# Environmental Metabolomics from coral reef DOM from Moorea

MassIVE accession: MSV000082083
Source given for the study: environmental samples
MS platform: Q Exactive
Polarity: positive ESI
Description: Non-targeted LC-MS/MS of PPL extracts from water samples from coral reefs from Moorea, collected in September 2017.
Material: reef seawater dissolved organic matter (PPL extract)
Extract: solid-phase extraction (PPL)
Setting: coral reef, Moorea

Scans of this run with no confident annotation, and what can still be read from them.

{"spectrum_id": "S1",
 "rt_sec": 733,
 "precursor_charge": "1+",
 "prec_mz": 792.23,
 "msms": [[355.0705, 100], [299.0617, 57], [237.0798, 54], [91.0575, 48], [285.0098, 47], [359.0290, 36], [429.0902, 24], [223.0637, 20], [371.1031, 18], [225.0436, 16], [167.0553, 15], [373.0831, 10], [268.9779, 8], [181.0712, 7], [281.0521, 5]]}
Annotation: Likely siloxane background ion. Estimated probability 0.95.

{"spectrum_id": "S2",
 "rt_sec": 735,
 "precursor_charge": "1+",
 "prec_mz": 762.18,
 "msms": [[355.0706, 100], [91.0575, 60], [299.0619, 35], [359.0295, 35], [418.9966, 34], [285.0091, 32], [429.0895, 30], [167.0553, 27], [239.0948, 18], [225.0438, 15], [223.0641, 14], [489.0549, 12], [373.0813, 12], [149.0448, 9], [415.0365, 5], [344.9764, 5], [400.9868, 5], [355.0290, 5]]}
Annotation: Likely siloxane background ion. Estimated probability 0.95.

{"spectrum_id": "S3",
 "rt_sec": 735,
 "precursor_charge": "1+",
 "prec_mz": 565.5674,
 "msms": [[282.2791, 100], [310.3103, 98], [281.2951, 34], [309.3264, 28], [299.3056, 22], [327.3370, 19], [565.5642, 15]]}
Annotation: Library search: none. No formula scored well.

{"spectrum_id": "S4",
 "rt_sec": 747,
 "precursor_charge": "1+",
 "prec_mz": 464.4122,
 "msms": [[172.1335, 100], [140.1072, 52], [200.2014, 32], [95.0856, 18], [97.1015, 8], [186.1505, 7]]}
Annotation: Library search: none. No formula scored well. By mass alone: 172.1335 C9H18NO2+, 140.1072 C8H14NO+, 97.1015 C7H13+, 95.0856 C7H11+.

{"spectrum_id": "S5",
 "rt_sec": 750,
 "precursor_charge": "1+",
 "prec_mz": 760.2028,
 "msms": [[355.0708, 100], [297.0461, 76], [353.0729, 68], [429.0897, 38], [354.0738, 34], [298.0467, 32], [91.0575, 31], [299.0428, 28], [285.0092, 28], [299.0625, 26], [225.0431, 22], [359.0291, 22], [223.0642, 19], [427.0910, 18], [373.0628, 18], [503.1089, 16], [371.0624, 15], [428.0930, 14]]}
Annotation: Likely siloxane background ion. Estimated probability 0.95.

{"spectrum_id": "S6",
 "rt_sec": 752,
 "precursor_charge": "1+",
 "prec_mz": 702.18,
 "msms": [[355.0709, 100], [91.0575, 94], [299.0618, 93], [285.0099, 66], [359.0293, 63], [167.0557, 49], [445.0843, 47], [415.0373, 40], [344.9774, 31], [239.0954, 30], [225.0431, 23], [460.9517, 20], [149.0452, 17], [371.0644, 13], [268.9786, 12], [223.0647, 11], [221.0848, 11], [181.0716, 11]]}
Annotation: Likely siloxane background ion. Estimated probability 0.95.

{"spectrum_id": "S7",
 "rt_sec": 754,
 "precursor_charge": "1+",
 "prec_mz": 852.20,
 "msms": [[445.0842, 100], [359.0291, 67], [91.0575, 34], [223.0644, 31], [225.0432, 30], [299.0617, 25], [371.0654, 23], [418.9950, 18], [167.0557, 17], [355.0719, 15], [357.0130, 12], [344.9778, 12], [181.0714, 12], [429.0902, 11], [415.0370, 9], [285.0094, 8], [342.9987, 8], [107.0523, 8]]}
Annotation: Likely siloxane background ion. Estimated probability 0.95.

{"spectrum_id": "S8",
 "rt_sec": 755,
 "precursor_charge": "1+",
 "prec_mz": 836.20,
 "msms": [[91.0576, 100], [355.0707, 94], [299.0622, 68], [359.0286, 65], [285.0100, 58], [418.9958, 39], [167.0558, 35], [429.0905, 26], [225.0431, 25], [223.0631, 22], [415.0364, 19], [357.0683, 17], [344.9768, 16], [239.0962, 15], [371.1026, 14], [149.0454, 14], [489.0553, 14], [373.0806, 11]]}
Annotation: Likely siloxane background ion. Estimated probability 0.95.
